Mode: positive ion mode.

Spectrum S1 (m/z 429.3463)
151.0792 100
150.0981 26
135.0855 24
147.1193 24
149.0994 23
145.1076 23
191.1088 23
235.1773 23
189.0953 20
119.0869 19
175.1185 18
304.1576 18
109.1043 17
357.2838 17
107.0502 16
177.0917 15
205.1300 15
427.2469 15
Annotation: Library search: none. No confident formula. Observed at 8.3 min.

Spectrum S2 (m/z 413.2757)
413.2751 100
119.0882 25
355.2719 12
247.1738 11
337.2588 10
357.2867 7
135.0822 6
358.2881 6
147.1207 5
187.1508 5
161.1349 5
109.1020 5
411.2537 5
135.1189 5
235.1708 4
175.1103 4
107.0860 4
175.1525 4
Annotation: Tentative composition C23H38N2NaO3+. Another ion of the same compound would help confirm this. Observed at 8.4 min.

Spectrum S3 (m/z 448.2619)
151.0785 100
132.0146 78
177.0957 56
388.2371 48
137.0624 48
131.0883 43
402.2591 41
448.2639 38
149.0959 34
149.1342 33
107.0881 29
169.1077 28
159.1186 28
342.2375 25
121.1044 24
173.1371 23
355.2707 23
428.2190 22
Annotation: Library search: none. No confident formula. Precursor loses CH2O2 to 402.2591. Fragments with one fitting formula: 149.1342 C11H17+. Observed at 8.5 min.

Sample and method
Organism: Homo sapiens
MS platform: maXis
Study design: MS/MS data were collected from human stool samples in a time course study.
Material: stool
Method: maXis instrument, MS/MS
Project: Human Stool Study from Human Stool
MassIVE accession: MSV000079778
